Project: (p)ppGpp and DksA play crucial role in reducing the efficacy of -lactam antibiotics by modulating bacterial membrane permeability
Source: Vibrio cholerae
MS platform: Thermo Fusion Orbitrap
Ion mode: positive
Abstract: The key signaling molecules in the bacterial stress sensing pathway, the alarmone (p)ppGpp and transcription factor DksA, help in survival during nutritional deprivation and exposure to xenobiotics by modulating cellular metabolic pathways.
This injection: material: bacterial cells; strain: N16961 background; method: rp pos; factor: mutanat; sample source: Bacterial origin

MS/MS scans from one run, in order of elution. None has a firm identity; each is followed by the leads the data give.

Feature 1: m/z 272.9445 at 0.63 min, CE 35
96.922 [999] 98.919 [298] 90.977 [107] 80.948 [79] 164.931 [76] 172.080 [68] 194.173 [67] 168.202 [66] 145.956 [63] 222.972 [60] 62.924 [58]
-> Likely inorganic or metal-containing ion.

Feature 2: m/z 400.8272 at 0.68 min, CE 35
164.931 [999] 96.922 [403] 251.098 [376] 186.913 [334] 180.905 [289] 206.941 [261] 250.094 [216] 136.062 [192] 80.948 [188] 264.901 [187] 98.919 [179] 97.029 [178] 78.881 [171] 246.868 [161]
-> Likely inorganic or metal-containing ion. The spectrum may be mixed.

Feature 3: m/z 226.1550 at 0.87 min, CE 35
72.081 [999](C4H10N+ (loss of C7H10N2O2)) 155.082 [564](C7H11N2O2+ (loss of C4H9N)) 137.071 [396](C7H9N2O+ (loss of C4H11NO)) 95.061 [189](C5H7N2+ (loss of C6H13NO2)) 226.158 [182](C11H20N3O2+ (precursor)) 89.875 [117] 111.102 [99] 102.063 [98] 117.108 [90]
-> Tentative composition C11H20N3O2+.

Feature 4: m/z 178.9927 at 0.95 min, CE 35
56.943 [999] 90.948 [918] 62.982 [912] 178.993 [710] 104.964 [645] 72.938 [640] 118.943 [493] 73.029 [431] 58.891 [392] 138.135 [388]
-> Likely inorganic or metal-containing ion.

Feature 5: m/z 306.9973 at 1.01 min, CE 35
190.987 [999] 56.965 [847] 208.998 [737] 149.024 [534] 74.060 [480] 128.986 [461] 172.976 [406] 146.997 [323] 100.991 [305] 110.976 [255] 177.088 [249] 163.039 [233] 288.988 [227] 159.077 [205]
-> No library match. No formula scored well. Mass differences fit H2O to 288.988. Fragments with one fitting formula: 74.060 C3H8NO+.

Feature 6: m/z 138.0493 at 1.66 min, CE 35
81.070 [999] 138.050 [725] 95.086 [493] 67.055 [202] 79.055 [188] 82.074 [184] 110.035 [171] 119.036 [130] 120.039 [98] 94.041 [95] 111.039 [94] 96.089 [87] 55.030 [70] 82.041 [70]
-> Ion formula C5H5N4O+; adduct and structure open. The selected precursor is its M+1 isotope peak.

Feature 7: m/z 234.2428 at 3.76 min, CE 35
73.029 [999] 59.050 [996](C3H7O+ (loss of C10H25NO)) 57.070 [427](C4H9+ (loss of C9H23NO2)) 71.086 [361](C5H11+ (loss of C8H21NO2)) 85.102 [204](C6H13+ (loss of C7H19NO2)) 188.093 [192] 57.034 [81](C3H5O+ (loss of C10H27NO)) 149.998 [45] 58.037 [40] 149.981 [38] 184.200 [37] 109.067 [35] 104.866 [35] 162.193 [35]
-> C13H32NO2+; most likely C13H28O2 as [M+NH4]+. No structure assigned. Class: Organooxygen compounds. The spectrum may be mixed.

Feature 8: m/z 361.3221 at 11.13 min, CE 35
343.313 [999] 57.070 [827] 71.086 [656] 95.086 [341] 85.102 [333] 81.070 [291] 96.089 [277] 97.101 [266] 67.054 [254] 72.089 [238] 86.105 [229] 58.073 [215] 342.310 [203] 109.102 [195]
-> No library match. Tentative formulas, best first: C23H41N2O+ (score 0.89, explains 64%). The first would be C23H40N2O as [M+H]+. Under C23H41N2O+: peaks explained: 343.313 C23H39N2+, 109.102 C8H13+, 97.101 C7H13+, 95.086 C7H11+, 85.102 C6H13+, 81.070 C6H9+, 71.086 C5H11+, 67.054 C5H7+, 57.070 C4H9+. Mass differences fit H2O to 343.313.

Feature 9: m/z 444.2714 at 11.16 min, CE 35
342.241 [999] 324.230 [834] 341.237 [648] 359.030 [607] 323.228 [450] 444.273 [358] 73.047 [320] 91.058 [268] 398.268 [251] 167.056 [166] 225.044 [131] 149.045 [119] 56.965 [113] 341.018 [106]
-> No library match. No formula scored well. Mass differences fit CH2O2 to 398.268. Fragments with one fitting formula: 149.045 C5H9O5+.

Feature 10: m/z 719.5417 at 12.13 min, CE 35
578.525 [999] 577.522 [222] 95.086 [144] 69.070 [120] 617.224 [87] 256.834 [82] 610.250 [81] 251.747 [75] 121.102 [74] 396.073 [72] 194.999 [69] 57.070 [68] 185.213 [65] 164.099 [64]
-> Ion formula C39H77NO8P+; adduct and structure open. The selected precursor is its M+1 isotope peak.
